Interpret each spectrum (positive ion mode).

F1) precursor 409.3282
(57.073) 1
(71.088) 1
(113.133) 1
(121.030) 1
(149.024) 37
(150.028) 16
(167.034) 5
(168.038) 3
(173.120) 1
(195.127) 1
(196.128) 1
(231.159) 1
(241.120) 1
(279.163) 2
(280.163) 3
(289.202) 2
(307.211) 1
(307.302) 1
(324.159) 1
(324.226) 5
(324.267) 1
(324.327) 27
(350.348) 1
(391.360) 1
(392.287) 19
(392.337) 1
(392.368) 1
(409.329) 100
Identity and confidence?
The ion is C23H46NaO4+. Another ion of the same compound would help confirm this. Elutes at 4.0 min.

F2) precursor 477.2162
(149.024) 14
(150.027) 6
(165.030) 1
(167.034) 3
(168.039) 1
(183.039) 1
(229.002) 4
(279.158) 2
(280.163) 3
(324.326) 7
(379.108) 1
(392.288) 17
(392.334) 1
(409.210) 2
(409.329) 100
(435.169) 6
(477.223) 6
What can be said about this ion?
Tentative composition C22H39O7P2+. A better scan would help confirm this. Much of the strong signal is not assigned to this ion. Elutes at 4.0 min.

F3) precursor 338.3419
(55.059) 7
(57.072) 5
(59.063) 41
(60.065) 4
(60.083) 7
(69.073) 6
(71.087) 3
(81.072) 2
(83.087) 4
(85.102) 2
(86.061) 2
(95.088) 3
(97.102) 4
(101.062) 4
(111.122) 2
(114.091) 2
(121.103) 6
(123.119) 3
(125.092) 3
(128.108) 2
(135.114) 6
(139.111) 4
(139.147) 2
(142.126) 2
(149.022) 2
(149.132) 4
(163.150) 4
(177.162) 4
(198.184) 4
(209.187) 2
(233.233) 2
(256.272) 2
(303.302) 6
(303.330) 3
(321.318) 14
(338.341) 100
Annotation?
The ion is C22H44NO+. A better scan would help confirm this. Elutes at 4.0 min.

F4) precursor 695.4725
(156.138) 2
(174.149) 9 (C9H20NO2+)
(219.175) 26 (C15H23O+)
(242.116) 2
(297.278) 13
(385.333) 1
(412.385) 1
(413.362) 1
(430.246) 4
(430.390) 100 (C25H52NO4+)
(580.540) 11
(622.389) 1
(678.446) 10 (C40H60N3O6+ (loss of NH3))
(695.478) 17 (C40H63N4O6+ (precursor))
Best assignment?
Tentative composition C40H63N4O6+. Elutes at 4.0 min.

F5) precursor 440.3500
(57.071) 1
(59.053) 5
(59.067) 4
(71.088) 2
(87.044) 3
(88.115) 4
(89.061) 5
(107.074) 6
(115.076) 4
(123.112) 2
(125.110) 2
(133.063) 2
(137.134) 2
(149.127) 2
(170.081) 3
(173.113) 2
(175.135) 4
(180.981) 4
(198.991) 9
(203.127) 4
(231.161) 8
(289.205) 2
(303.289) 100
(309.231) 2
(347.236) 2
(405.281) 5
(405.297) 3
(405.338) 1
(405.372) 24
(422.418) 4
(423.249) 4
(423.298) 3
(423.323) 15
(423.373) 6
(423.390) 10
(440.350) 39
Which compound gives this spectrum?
Candidate ion formulas, none certain: C24H46N3O4+ (score 0.24, explains 47%). Elutes at 4.0 min.

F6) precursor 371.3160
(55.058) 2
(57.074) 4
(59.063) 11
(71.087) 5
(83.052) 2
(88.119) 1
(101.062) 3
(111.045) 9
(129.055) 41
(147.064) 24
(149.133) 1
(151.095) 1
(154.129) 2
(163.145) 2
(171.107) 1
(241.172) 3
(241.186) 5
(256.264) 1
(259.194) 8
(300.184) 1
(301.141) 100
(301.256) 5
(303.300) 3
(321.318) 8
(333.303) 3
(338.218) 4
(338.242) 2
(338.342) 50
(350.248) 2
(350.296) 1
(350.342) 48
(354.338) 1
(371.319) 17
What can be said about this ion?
The ion is C22H43O4+. Much of the strong signal is not assigned to this ion. Elutes at 4.2 min.

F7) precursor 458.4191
(88.114) 4
(156.138) 5 (C9H18NO+)
(174.149) 14 (C9H20NO2+)
(241.183) 2
(259.190) 3
(297.280) 20 (C19H37O2+ (loss of C8H19NO2))
(301.141) 5
(311.306) 1
(338.343) 3
(350.345) 5
(371.314) 16 (C22H43O4+ (loss of C5H13N))
(388.344) 1
(412.379) 2
(413.371) 2
(430.249) 2
(430.263) 1
(430.390) 100 (C25H52NO4+ (loss of C2H4))
(441.362) 1
What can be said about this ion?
Tentative composition C27H56NO4+. A better scan would help confirm this. Elutes at 4.2 min.

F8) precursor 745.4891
(163.112) 4 (C11H15O+)
(219.175) 99 (C15H23O+)
(430.390) 7 (C25H52NO4+)
(665.352) 1
(672.400) 3
(706.403) 2
(728.464) 15 (C44H62N3O6+ (loss of NH3))
(745.490) 100 (C44H65N4O6+ (precursor))
Which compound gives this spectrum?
Tentatively CC(C)(C)c1cc(Cn2c(=O)n(Cc3cc(C(C)(C)C)c(O)c(C(C)(C)C)c3)c(=O)n(Cc3cc(C(C)(C)C)c(O)c(C(C)(C)C)c3)c2=O)ccc1O (C44H61N3O6, [M+NH4]+). Class: Benzene and substituted derivatives. Elutes at 4.2 min.
Candidates for C44H61N3O6 [M+NH4]+, with the chance of each: 0.67 CC(C)(C)c1cc(Cn2c(=O)n(Cc3cc(C(C)(C)C)c(O)c(C(C)(C)C)c3)c(=O)n(Cc3cc(C(C)(C)C)c(O)c(C(C)(C)C)c3)c2=O)ccc1O | 0.33 none of these

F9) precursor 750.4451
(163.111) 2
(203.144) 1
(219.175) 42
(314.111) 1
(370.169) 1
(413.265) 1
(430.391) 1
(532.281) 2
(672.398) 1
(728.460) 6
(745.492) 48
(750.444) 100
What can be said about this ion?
Tentative composition C44H61N3NaO6+. Elutes at 4.2 min.

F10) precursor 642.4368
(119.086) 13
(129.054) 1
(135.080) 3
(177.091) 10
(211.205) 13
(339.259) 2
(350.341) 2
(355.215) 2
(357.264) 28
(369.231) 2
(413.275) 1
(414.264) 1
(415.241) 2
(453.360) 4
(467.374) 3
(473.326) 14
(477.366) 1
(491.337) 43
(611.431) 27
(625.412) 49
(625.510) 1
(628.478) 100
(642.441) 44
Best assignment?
Losses from the precursor: NH3 to 625.412. Small ions: 119.086 C9H11+. Elutes at 4.2 min.

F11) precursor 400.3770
(59.064) 3
(71.084) 1
(88.113) 10 (C5H14N+)
(98.102) 2
(116.108) 5 (C6H14NO+)
(123.119) 3
(137.133) 2
(173.122) 1
(205.202) 3
(231.159) 3
(284.285) 3
(284.305) 2
(288.207) 1
(295.220) 1
(300.221) 2
(309.226) 14
(324.344) 1
(325.295) 2
(325.314) 2
(326.204) 3
(326.270) 1
(326.341) 100 (C21H44NO+ (loss of C3H6O2))
(347.252) 2
(365.325) 4
(365.345) 2
(369.219) 2
(369.237) 1
(369.263) 2
(369.340) 5 (C23H45O3+ (loss of CH5N))
(382.218) 2
(382.237) 5
(382.284) 14
(382.381) 3
(383.356) 2
(383.384) 3
(400.377) 37 (C24H50NO3+ (precursor))
Annotation?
Tentative composition C24H50NO3+. Elutes at 4.3 min.

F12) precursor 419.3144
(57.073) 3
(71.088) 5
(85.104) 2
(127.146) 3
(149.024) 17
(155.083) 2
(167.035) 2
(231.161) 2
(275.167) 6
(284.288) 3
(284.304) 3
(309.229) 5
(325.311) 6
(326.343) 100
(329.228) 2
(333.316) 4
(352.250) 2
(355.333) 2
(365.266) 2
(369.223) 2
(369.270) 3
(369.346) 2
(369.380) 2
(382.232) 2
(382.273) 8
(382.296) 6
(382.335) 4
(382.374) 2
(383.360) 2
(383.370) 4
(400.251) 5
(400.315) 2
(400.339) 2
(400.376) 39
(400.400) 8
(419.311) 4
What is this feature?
C26H43O4+; most likely C26H42O4 as [M+H]+. No structure assigned. Much of the strong signal is not assigned to this ion. Elutes at 4.3 min.

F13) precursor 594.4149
(119.087) 42 (C9H11+)
(133.064) 2
(135.082) 2
(191.142) 3
(193.122) 2
(247.206) 2
(249.186) 2
(287.166) 6 (C18H23O3+)
(289.215) 1
(307.231) 2
(343.227) 9 (C22H31O3+)
(399.344) 5
(416.224) 2
(416.315) 27 (C26H42NO3+ (loss of C11H14O2))
(439.287) 2
(443.315) 11 (C28H43O4+ (loss of C9H13NO))
(457.298) 4 (C28H41O5+ (loss of C9H15N))
(475.306) 1
(577.386) 100 (C37H53O5+ (loss of NH3))
Annotation?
Tentative composition C37H56NO5+. Elutes at 4.3 min.

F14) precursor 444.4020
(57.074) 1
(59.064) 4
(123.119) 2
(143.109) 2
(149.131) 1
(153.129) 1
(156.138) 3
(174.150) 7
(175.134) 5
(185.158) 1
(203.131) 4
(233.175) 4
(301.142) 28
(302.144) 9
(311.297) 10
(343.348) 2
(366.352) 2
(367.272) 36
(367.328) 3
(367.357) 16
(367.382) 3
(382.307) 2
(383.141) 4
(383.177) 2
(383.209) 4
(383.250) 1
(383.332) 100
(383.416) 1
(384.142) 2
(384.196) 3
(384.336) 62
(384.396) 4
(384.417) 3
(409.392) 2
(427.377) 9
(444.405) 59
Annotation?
Tentative composition C26H54NO4+. A better scan would help confirm this. Much of the strong signal is not assigned to this ion. Elutes at 4.4 min.

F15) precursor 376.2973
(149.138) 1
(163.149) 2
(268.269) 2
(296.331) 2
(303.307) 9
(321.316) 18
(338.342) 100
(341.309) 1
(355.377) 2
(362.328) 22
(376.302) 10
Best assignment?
The ion is C22H43KNO+. Another ion of the same compound would help confirm this. Much of the strong signal is not assigned to this ion. Elutes at 4.4 min.

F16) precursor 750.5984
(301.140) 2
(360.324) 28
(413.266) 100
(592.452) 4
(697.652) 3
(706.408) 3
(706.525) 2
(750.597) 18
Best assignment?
Candidate ion formulas, none certain: C41H85NO8P+ (score 0.49, explains 80%). Elutes at 4.5 min.

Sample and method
Organism: Mus musculus
Sample: material: retinal tissue; method: QTOF positive mode; sex: male; time: 1 year old
Study: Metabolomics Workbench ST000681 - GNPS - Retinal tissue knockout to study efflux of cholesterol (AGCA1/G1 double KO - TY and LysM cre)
